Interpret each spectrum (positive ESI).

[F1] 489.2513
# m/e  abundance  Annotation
86.0970  0.269  C5H12N+
120.0811  1.000  C8H10N+
132.1021  0.043  C6H14NO2+
166.0864  0.021
217.1338  0.027
233.1651  0.037
245.1287  0.347  C14H17N2O2+
245.1852  0.079
279.1705  0.391  C15H23N2O3+
Tentative composition C28H33N4O4+. A better scan would help confirm this. Elutes at 213 s.
Chance of each structure: cyclo(L-Phe-D-Pro), O=C1NC(Cc2ccccc2)C(=O)N2CCCC12 as [2M+H]+, p=0.30 | Cyclo(Pro-Phe-Pro-Phe), O=C1NC(Cc2ccccc2)C(=O)N2CCCC2C(=O)NC(Cc2ccccc2)C(=O)N2CCCC12 as [M+H]+, p=0.04 | none of these, p=0.66

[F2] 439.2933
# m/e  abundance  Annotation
82.0658  0.141  C5H8N+
84.0814  0.363  C5H10N+
86.0970  0.456  C5H12N+
98.0606  0.146  C5H8NO+
126.0552  0.114  C6H8NO2+
132.1019  0.037
163.1231  0.052  C10H15N2+
181.1337  0.417  C10H17N2O+
182.1535  0.037
183.1494  0.377  C10H19N2O+
191.1181  0.062  C11H15N2O+
195.1129  0.082  C10H15N2O2+
209.1287  0.517  C11H17N2O2+
211.1442  0.394  C11H19N2O2+
213.1248  0.039
213.1598  0.174  C11H21N2O2+
227.1413  0.079
227.1755  0.414  C12H23N2O2+
229.1549  1.000  C11H21N2O3+
235.1806  0.068  C14H23N2O+
280.2020  0.554  C15H26N3O2+
290.1863  0.149  C16H24N3O2+
308.1968  0.272  C16H26N3O3+
326.2076  0.752  C16H28N3O4+
393.2164  0.061
393.2878  0.036
421.2836  0.072
439.2905  0.950  C22H39N4O5+ (precursor)
C22H39N4O5+; most likely C22H38N4O5 as [M+H]+. No structure assigned. A better scan would help confirm this. Elutes at 227 s.

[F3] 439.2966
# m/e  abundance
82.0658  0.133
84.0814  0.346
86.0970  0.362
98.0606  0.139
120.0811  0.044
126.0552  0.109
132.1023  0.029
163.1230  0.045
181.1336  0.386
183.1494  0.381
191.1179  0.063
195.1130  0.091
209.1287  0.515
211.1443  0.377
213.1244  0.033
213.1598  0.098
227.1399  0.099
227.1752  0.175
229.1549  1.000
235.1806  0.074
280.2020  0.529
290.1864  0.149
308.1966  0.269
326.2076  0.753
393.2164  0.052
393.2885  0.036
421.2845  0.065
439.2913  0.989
Small ions: 126.0552 C6H8NO2+, 98.0606 C5H8NO+, 86.0970 C5H12N+, 84.0814 C5H10N+, 82.0658 C5H8N+. Elutes at 227 s.

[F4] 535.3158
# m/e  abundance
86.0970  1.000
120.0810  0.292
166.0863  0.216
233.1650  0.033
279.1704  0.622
Formula candidates: C32H43N2O5+ (100% of fragment height). Small ions: 120.0810 C8H10N+, 86.0970 C5H12N+. Elutes at 211 s.

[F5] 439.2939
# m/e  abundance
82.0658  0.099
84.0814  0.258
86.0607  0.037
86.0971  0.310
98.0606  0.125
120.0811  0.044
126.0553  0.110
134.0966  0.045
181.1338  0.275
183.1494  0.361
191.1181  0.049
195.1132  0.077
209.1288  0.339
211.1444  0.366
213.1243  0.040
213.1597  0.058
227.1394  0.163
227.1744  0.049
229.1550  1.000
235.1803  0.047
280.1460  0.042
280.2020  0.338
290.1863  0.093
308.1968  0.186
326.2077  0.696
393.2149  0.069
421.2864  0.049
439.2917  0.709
Small ions: 126.0553 C6H8NO2+, 98.0606 C5H8NO+, 86.0971 C5H12N+, 84.0814 C5H10N+, 82.0658 C5H8N+. Elutes at 226 s.

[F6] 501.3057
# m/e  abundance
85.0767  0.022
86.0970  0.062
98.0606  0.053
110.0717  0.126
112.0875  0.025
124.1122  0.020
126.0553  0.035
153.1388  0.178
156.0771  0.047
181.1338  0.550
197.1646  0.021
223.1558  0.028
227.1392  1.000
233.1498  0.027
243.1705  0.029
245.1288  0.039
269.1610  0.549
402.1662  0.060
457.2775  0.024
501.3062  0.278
Small ions: 153.1388 C9H17N2+, 110.0717 C5H8N3+, 98.0606 C5H8NO+, 86.0970 C5H12N+. Elutes at 229 s.

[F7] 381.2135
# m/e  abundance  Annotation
86.0970  0.036
110.0717  0.039
176.1184  0.068  C10H14N3+
181.1337  0.077  C10H17N2O+
222.1240  1.000  C11H16N3O2+
227.1391  0.105  C11H19N2O3+
250.1191  0.024
381.2140  0.190  C18H29N4O5+ (precursor)
Tentative composition C18H29N4O5+. Another ion of the same compound would help confirm this. Elutes at 221 s.

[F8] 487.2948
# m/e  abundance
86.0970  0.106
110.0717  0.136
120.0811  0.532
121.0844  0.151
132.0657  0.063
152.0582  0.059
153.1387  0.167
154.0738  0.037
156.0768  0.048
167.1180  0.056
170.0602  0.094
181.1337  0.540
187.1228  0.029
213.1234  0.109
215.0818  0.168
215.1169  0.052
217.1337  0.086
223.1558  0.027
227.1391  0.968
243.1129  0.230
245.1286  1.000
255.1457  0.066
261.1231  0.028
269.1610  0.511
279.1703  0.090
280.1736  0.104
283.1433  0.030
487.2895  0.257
Small ions: 167.1180 C9H15N2O+, 153.1387 C9H17N2+, 132.0657 C5H10NO3+, 120.0811 C8H10N+, 110.0717 C5H8N3+, 86.0970 C5H12N+. Elutes at 213 s.

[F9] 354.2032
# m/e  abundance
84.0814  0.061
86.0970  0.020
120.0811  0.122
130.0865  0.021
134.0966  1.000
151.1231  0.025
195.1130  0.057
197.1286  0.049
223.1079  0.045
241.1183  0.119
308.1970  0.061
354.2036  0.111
Formula candidates: C17H28N3O5+ (97% of fragment height). Top candidate: [M+H]+ of C17H27N3O5. Under C17H28N3O5+: fragments: 308.1970 C16H26N3O3+, 241.1183 C11H17N2O4+, 223.1079 C11H15N2O3+, 197.1286 C10H17N2O2+, 195.1130 C10H15N2O2+, 134.0966 C9H12N+, 120.0811 C8H10N+, 84.0814 C5H10N+. Elutes at 225 s.

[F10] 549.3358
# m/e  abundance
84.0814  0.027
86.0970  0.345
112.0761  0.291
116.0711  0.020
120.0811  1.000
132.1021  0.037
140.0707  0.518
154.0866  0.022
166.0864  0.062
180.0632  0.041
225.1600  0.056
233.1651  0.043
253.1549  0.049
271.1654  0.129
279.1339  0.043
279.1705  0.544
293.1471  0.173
Small ions: 140.0707 C7H10NO2+, 120.0811 C8H10N+, 112.0761 C6H10NO+, 86.0970 C5H12N+. Elutes at 220 s.

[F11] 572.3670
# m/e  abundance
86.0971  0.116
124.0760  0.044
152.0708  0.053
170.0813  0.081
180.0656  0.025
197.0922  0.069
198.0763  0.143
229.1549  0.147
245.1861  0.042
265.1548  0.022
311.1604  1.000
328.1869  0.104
Small ions: 170.0813 C8H12NO3+, 152.0708 C8H10NO2+, 86.0971 C5H12N+. Elutes at 206 s.

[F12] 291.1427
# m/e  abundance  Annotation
86.0970  0.023
98.0605  1.000  C5H8NO+
116.0710  0.028
120.0810  0.024
126.0552  0.622  C6H8NO2+
150.0663  0.387  C7H8N3O+
178.0612  0.674  C8H8N3O2+
227.1297  0.032
245.1409  0.853  C13H17N4O+
291.1452  0.607  C14H19N4O3+ (precursor)
C14H19N4O3+; most likely C14H18N4O3 as [M+H]+. No structure assigned. Elutes at 232 s.

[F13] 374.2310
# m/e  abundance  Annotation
84.0451  0.031
86.0971  1.000  C5H12N+
116.0710  0.025
120.0811  0.031
132.1021  0.050  C6H14NO2+
170.0602  0.110  C11H8NO+
181.0973  0.021
184.0759  0.024
199.1806  0.027
243.1342  0.117  C11H19N2O4+
245.1861  0.280  C12H25N2O3+
261.0887  0.023
261.1235  0.313  C14H17N2O3+
C17H32N3O6+; most likely C17H31N3O6 as [M+H]+. No structure assigned. Class: Carboxylic acids and derivatives. Elutes at 231 s.
Chance of each structure for C17H31N3O6 [M+H]+: CC(C)CC(NC(=O)C(CC(C)C)NC(=O)CCC(N)C(=O)O)C(=O)O, p=0.44 | CCCCC(NC(=O)C(CC(C)C)NC(=O)CCC(N)C(=O)O)C(=O)O, p=0.04 | none of these, p=0.52

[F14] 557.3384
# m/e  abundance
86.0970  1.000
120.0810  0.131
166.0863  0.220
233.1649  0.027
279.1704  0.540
Possibly a dimer of the ion at 279.1704. Formula candidates: C35H45N2O4+ (92% of fragment height). Top candidate: [M+H]+ of C35H44N2O4. Under C35H45N2O4+: main product ions: 279.1704 C15H23N2O3+, 166.0863 C9H12NO2+, 120.0810 C8H10N+, 86.0970 C5H12N+. Elutes at 211 s.

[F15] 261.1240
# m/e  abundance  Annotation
86.0607  0.166  C4H8NO+
86.0971  0.135  C5H12N+
91.0548  0.028
98.0606  0.028
103.0547  0.020
107.0496  0.035
114.0554  0.091  C5H8NO2+
120.0811  1.000  C8H10N+
131.0494  0.021
134.0605  0.021
136.0759  0.113  C8H10NO+
160.1123  0.029
170.0703  0.032
170.0957  0.034
174.0044  0.038
187.1232  0.175  C12H15N2+
188.1072  0.031
188.1437  0.036
197.1285  0.042
197.1731  0.022
215.1182  0.287  C13H15N2O+
216.1026  0.020
216.1387  0.033
233.1287  0.093  C13H17N2O2+
233.1645  0.042
243.1129  0.141  C14H15N2O2+
244.1334  0.041
261.1237  0.720  C14H17N2O3+ (precursor)
[M+H]+ of C14H16N2O3; probably cyclo(-L-Phe-D-6-Hyp), O=C1C(Cc2ccccc2)N=C(O)C2(O)CCCN12 or a near isomer. Class: Carboxylic acids and derivatives. Elutes at 219 s.
Chance of each structure for C14H16N2O3 [M+H]+: cyclo(Phe-4-Hyp), O=C1C(Cc2ccccc2)N=C(O)C2CC(O)CN12, p=0.30 | cyclo(-L-Phe-D-6-Hyp), O=C1C(Cc2ccccc2)N=C(O)C2(O)CCCN12, p=0.22 | O=C1NC(Cc2ccccc2)C(=O)N2CCC(O)C12, p=0.08 | 3S-hydroxylcyclo(S-Pro-S-Phe), O=C1NC(Cc2ccccc2)C(=O)N2C(O)CCC12, p=0.06 | none of these, p=0.34

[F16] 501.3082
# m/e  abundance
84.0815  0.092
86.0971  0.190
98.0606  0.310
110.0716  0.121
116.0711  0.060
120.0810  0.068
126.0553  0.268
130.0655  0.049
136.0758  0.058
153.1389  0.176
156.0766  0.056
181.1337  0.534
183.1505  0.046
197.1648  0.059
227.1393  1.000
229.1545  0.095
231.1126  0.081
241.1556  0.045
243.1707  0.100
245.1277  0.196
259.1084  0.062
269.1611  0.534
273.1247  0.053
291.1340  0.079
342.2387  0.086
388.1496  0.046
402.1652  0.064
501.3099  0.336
Formula candidates: C27H41N4O5+ (92% of fragment height). Small ions: 156.0766 C6H10N3O2+, 153.1389 C9H17N2+, 136.0758 C8H10NO+, 126.0553 C6H8NO2+, 120.0810 C8H10N+, 116.0711 C5H10NO2+, 110.0716 C5H8N3+, 98.0606 C5H8NO+, 86.0971 C5H12N+, 84.0815 C5H10N+. Elutes at 232 s.

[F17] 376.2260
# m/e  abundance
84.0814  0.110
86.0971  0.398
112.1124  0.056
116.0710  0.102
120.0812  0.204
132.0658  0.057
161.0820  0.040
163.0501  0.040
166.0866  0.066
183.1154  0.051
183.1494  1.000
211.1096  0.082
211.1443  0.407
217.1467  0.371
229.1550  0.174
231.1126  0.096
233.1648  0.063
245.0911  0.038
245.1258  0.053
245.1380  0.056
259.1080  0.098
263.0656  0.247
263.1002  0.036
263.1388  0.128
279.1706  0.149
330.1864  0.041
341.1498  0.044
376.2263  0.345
Small ions: 132.0658 C5H10NO3+, 120.0812 C8H10N+, 116.0710 C5H10NO2+, 112.1124 C7H14N+, 86.0971 C5H12N+, 84.0814 C5H10N+. Elutes at 219 s.

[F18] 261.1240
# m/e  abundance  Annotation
86.0606  0.093  C4H8NO+
86.0970  0.057  C5H12N+
91.0547  0.031
103.0546  0.024
114.0553  0.094  C5H8NO2+
120.0810  1.000  C8H10N+
131.0494  0.043  C9H7O+
136.0757  0.029
160.1121  0.101  C11H14N+
170.0691  0.032
170.0964  0.055  C12H12N+
187.1231  0.487  C12H15N2+
188.1071  0.075  C12H14NO+
215.1180  0.754  C13H15N2O+
216.1020  0.031
233.1288  0.036
243.1128  0.392  C14H15N2O2+
261.1234  0.526  C14H17N2O3+ (precursor)
[M+H]+ of C14H16N2O3; probably cyclo(-L-Phe-D-6-Hyp), O=C1C(Cc2ccccc2)N=C(O)C2(O)CCCN12 or a near isomer. Class: Carboxylic acids and derivatives. Elutes at 212 s.
Chance of each structure for C14H16N2O3 [M+H]+: cyclo(Phe-4-Hyp), O=C1C(Cc2ccccc2)N=C(O)C2CC(O)CN12, p=0.30 | cyclo(-L-Phe-D-6-Hyp), O=C1C(Cc2ccccc2)N=C(O)C2(O)CCCN12, p=0.22 | O=C1NC(Cc2ccccc2)C(=O)N2CCC(O)C12, p=0.08 | 3S-hydroxylcyclo(S-Pro-S-Phe), O=C1NC(Cc2ccccc2)C(=O)N2C(O)CCC12, p=0.06 | none of these, p=0.34

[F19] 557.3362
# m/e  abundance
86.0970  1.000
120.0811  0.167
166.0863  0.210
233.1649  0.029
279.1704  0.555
Possibly a dimer of the ion at 279.1704. Formula candidates: C28H50N2O7P+ (93% of fragment height). Small ions: 120.0811 C8H10N+, 86.0970 C5H12N+. Elutes at 211 s.

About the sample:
Organism: Alteromonas
Instrument: Q Exactive
Preparation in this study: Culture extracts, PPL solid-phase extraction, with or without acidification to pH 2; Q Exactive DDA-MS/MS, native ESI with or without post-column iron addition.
Extract: PPL SPE, not acidified
Medium: iron-supplemented medium
Genotype: wild type
Data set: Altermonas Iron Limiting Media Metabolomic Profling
